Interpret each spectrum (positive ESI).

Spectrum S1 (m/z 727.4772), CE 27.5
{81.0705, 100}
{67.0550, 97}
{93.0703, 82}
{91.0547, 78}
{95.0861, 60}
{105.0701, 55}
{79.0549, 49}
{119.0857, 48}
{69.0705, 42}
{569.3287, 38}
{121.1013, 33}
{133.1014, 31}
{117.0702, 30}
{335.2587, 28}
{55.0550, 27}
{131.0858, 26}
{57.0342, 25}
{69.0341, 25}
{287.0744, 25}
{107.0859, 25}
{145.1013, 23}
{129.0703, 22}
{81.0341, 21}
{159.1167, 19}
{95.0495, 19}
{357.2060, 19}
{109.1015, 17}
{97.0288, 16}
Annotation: By mass alone: 159.1167 C12H15+, 145.1013 C11H13+, 133.1014 C10H13+, 131.0858 C10H11+, 129.0703 C10H9+, 121.1013 C9H13+, 119.0857 C9H11+, 117.0702 C9H9+, 109.1015 C8H13+, 107.0859 C8H11+, 105.0701 C8H9+, 97.0288 C5H5O2+, 95.0861 C7H11+, 95.0495 C6H7O+, 93.0703 C7H9+, 91.0547 C7H7+, 81.0705 C6H9+, 81.0341 C5H5O+, 79.0549 C6H7+. Often a marker: 91.0547 (benzyl or tropylium); isomers are possible.

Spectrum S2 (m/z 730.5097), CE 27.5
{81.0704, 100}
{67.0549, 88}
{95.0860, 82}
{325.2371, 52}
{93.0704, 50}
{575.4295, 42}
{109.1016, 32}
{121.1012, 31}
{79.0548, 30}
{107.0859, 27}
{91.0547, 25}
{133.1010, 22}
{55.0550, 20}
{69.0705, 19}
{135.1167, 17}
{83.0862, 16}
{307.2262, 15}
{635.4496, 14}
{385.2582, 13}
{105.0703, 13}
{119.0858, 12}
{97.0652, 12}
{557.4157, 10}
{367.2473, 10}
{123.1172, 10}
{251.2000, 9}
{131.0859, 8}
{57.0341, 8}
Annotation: Ion formula probably C39H72NO11+. Confidence 0.53.
Peak assignments: 385.2582: C21H37O6+ | 367.2473: C21H35O5+ | 325.2371: C19H33O4+ | 307.2262: C19H31O3+ | 251.2000: C16H27O2+ | 135.1167: C10H15+ | 133.1010: C10H13+ | 131.0859: C10H11+ | 123.1172: C9H15+ | 121.1012: C9H13+ | 119.0858: C9H11+ | 109.1016: C8H13+ | 107.0859: C8H11+ | 105.0703: C8H9+ | 97.0652: C6H9O+ | 95.0860: C7H11+ | 93.0704: C7H9+ | 91.0547: C7H7+ | 83.0862: C6H11+ | 81.0704: C6H9+ | 79.0548: C6H7+ | 69.0705: C5H9+ | 67.0549: C5H7+ | 57.0341: C3H5O+ | 55.0550: C4H7+

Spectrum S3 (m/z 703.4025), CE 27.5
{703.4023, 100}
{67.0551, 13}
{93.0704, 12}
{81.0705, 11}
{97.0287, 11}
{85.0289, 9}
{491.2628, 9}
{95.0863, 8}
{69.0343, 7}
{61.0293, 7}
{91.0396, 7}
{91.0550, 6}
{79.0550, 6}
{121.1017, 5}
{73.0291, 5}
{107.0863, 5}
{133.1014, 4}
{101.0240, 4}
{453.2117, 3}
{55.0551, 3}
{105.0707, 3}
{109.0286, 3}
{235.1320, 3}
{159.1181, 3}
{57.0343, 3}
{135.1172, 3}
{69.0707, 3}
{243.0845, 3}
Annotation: By mass alone: 135.1172 C10H15+, 133.1014 C10H13+, 121.1017 C9H13+, 109.0286 C6H5O2+, 97.0287 C5H5O2+, 93.0704 C7H9+, 85.0289 C4H5O2+, 81.0705 C6H9+.

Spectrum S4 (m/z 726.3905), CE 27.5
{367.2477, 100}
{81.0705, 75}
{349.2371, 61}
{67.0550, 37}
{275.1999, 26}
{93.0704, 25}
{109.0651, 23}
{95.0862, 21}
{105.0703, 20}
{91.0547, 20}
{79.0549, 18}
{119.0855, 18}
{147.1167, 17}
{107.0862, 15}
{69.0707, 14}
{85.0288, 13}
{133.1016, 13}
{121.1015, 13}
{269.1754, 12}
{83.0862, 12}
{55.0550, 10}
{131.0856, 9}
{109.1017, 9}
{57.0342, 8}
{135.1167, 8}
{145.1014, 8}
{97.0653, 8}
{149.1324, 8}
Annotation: Candidate ion formulas, none certain: C33H60NO16+ (score 0.67, explains 81%); C46H52N3O5+ (score 0.10, explains 86%). Top candidate: [M+NH4]+ of C33H56O16. If C33H60NO16+: main product ions: 367.2477 C21H35O5+, 349.2371 C21H33O4+, 275.1999 C18H27O2+, 269.1754 C15H25O4+, 149.1324 C11H17+, 147.1167 C11H15+, 145.1014 C11H13+, 135.1167 C10H15+, 133.1016 C10H13+, 131.0856 C10H11+, 121.1015 C9H13+, 119.0855 C9H11+, 109.1017 C8H13+, 109.0651 C7H9O+, 107.0862 C8H11+, 105.0703 C8H9+, 97.0653 C6H9O+, 95.0862 C7H11+, 93.0704 C7H9+, 91.0547 C7H7+, 85.0288 C4H5O2+, 83.0862 C6H11+, 81.0705 C6H9+, 79.0549 C6H7+, 69.0707 C5H9+, 67.0550 C5H7+, 57.0342 C3H5O+, 55.0550 C4H7+.

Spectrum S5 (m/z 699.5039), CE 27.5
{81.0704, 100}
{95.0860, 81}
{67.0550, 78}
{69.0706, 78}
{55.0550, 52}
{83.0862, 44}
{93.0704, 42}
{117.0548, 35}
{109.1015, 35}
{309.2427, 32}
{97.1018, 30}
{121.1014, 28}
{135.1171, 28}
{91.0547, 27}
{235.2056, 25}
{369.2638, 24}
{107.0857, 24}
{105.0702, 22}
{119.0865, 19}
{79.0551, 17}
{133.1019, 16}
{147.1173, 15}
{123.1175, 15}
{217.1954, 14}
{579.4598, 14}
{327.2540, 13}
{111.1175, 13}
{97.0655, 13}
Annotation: By mass alone: 147.1173 C11H15+, 135.1171 C10H15+, 133.1019 C10H13+, 121.1014 C9H13+, 117.0548 C5H9O3+, 111.1175 C8H15+, 109.1015 C8H13+, 107.0857 C8H11+, 105.0702 C8H9+, 97.1018 C7H13+, 95.0860 C7H11+, 93.0704 C7H9+, 91.0547 C7H7+, 83.0862 C6H11+, 81.0704 C6H9+. Often a marker: 91.0547 (benzyl or tropylium); isomers are possible.

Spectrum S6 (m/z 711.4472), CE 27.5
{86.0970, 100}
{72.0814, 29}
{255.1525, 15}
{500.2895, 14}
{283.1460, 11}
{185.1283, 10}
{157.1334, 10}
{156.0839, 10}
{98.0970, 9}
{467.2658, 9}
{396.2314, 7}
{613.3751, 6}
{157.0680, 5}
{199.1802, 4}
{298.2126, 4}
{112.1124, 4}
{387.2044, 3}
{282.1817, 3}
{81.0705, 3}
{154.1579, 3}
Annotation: By mass alone: 157.1334 C8H17N2O+, 98.0970 C6H12N+, 86.0970 C5H12N+. Often a marker: 86.0970 (leucine or isoleucine immonium); isomers are possible.

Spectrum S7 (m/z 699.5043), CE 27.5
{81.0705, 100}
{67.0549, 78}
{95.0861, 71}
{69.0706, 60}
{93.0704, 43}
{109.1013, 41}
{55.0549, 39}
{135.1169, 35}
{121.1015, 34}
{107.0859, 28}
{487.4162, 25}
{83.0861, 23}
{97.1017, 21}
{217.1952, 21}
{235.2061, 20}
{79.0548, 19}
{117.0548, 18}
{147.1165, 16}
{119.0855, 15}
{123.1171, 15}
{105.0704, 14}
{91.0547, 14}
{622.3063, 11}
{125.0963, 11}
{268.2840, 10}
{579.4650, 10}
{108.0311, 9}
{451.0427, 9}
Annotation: By mass alone: 147.1165 C11H15+, 135.1169 C10H15+, 125.0963 C8H13O+, 123.1171 C9H15+, 121.1015 C9H13+, 119.0855 C9H11+, 117.0548 C5H9O3+, 109.1013 C8H13+, 107.0859 C8H11+, 105.0704 C8H9+, 97.1017 C7H13+, 95.0861 C7H11+, 93.0704 C7H9+, 91.0547 C7H7+, 83.0861 C6H11+, 81.0705 C6H9+, 79.0548 C6H7+.

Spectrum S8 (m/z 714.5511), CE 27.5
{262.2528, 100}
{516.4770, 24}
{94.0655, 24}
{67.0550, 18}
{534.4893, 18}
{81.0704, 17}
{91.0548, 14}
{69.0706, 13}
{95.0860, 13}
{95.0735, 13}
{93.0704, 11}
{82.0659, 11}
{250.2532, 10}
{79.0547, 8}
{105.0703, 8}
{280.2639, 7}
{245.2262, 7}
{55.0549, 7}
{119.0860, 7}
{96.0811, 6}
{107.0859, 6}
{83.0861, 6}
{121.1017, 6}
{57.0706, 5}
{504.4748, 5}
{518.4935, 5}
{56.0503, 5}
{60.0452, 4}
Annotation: A weak lead: HexCer 34:2;O3, C40H75NO9, [M+H]+. Confidence 0.60.
Peak assignments: 534.4893: C34H64NO3+ loss of C6H12O6 | 518.4935: C34H64NO2+ loss of C6H12O7 | 516.4770: C34H62NO2+ loss of C6H14O7 | 280.2639: C18H34NO+ | 262.2528: C18H32N+ | 250.2532: C17H32N+ | 245.2262: C18H29+ | 121.1017: C9H13+ | 119.0860: C9H11+ | 107.0859: C8H11+ | 105.0703: C8H9+ | 96.0811: C6H10N+ | 95.0860: C7H11+ | 94.0655: C6H8N+ | 93.0704: C7H9+ | 91.0548: C7H7+ | 83.0861: C6H11+ | 82.0659: C5H8N+ | 81.0704: C6H9+ | 79.0547: C6H7+ | 69.0706: C5H9+ | 67.0550: C5H7+ | 60.0452: C2H6NO+ | 57.0706: C4H9+ | 56.0503: C3H6N+ | 55.0549: C4H7+

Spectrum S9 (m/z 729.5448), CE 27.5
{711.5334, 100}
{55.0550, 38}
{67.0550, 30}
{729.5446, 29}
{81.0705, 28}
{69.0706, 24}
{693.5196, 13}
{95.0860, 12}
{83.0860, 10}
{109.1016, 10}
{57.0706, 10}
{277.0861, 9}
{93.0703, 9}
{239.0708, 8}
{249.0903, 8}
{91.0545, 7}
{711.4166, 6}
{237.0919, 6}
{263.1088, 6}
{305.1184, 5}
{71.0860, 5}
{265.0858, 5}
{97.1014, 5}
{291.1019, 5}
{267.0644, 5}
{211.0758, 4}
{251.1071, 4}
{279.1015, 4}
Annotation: By mass alone: 109.1016 C8H13+, 95.0860 C7H11+, 93.0703 C7H9+, 91.0545 C7H7+, 83.0860 C6H11+, 81.0705 C6H9+.

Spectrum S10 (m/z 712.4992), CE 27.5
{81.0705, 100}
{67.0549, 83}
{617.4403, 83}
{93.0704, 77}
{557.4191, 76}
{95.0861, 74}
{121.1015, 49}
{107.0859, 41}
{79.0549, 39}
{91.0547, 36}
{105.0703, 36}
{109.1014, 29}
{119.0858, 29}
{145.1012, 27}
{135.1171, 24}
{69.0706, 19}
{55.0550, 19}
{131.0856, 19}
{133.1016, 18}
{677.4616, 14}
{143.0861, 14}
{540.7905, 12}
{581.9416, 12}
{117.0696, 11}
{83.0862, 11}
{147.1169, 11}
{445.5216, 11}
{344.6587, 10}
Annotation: Mass differences fit H2O + NH3 to 677.4616. By mass alone: 147.1169 C11H15+, 145.1012 C11H13+, 143.0861 C11H11+, 135.1171 C10H15+, 133.1016 C10H13+, 131.0856 C10H11+, 121.1015 C9H13+, 119.0858 C9H11+, 117.0696 C9H9+, 109.1014 C8H13+, 107.0859 C8H11+, 105.0703 C8H9+, 95.0861 C7H11+, 93.0704 C7H9+, 91.0547 C7H7+. Often a marker: 91.0547 (benzyl or tropylium); isomers are possible.

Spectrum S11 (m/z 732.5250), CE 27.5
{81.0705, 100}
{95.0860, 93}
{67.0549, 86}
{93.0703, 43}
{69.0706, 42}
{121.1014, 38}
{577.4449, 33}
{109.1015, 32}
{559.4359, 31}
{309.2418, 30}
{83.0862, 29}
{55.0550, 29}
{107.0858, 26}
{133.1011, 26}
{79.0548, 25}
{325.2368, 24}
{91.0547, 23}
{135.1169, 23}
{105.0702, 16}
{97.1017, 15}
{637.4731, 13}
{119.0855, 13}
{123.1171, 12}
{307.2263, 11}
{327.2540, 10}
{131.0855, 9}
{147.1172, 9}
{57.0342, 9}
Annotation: By mass alone: 147.1172 C11H15+, 135.1169 C10H15+, 133.1011 C10H13+, 131.0855 C10H11+, 123.1171 C9H15+, 121.1014 C9H13+, 119.0855 C9H11+, 109.1015 C8H13+, 107.0858 C8H11+, 105.0702 C8H9+, 97.1017 C7H13+, 95.0860 C7H11+, 93.0703 C7H9+, 91.0547 C7H7+, 83.0862 C6H11+, 81.0705 C6H9+, 79.0548 C6H7+. Often a marker: 91.0547 (benzyl or tropylium); isomers are possible.

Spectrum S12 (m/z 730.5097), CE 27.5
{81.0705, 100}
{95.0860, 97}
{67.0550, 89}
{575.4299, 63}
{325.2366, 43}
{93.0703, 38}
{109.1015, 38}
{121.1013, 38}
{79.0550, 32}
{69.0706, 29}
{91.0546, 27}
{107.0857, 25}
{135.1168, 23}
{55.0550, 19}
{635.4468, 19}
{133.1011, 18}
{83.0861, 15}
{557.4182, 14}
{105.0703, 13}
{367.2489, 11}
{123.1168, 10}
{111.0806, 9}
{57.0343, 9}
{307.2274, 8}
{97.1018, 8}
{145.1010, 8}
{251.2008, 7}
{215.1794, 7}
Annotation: Ion formula probably C39H72NO11+. Confidence 0.53.
Peak assignments: 367.2489: C21H35O5+ | 307.2274: C19H31O3+ | 251.2008: C16H27O2+ | 215.1794: C16H23+ | 145.1010: C11H13+ | 135.1168: C10H15+ | 133.1011: C10H13+ | 123.1168: C9H15+ | 121.1013: C9H13+ | 111.0806: C7H11O+ | 109.1015: C8H13+ | 107.0857: C8H11+ | 105.0703: C8H9+ | 97.1018: C7H13+ | 95.0860: C7H11+ | 93.0703: C7H9+ | 91.0546: C7H7+ | 83.0861: C6H11+ | 81.0705: C6H9+ | 79.0550: C6H7+ | 69.0706: C5H9+ | 67.0550: C5H7+ | 57.0343: C3H5O+ | 55.0550: C4H7+

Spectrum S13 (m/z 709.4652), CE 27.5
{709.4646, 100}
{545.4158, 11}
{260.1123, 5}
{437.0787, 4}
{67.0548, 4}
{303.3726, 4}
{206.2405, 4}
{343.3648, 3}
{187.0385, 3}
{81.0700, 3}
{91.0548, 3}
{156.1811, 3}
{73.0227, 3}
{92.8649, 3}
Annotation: By mass alone: 91.0548 C7H7+, 81.0700 C6H9+, 67.0548 C5H7+. Often a marker: 91.0548 (benzyl or tropylium); isomers are possible.

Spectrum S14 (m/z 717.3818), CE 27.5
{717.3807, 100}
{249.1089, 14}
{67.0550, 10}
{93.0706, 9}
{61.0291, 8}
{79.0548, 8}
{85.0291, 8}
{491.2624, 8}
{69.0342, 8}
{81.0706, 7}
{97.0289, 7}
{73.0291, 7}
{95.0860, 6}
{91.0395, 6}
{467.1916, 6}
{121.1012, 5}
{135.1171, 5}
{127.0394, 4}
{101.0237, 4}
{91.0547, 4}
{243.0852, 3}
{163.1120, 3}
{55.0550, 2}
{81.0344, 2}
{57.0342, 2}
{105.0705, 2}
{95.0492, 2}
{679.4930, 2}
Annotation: Ion formula probably C37H58NaO12+. Confidence 0.58.
Peak assignments: 717.3807: C37H58NaO12+ (precursor) | 491.2624: C25H40NaO8+ | 467.1916: C23H31O10+ | 163.1120: C11H15O+ | 135.1171: C10H15+ | 127.0394: C6H7O3+ | 121.1012: C9H13+ | 105.0705: C8H9+ | 101.0237: C4H5O3+ | 97.0289: C5H5O2+ | 95.0860: C7H11+ | 95.0492: C6H7O+ | 93.0706: C7H9+ | 91.0547: C7H7+ | 91.0395: C3H7O3+ | 85.0291: C4H5O2+ | 81.0706: C6H9+ | 81.0344: C5H5O+ | 79.0548: C6H7+ | 73.0291: C3H5O2+ | 69.0342: C4H5O+ | 67.0550: C5H7+ | 61.0291: C2H5O2+ | 57.0342: C3H5O+ | 55.0550: C4H7+

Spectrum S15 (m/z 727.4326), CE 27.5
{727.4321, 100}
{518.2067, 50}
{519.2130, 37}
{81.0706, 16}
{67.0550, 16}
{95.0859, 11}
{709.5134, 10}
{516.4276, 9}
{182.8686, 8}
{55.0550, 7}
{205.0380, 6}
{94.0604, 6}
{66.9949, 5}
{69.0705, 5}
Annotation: By mass alone: 95.0859 C7H11+, 69.0705 C5H9+.

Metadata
Organism listed for the study: Ginkgo biloba
Acquired on: Q Exactive
Study: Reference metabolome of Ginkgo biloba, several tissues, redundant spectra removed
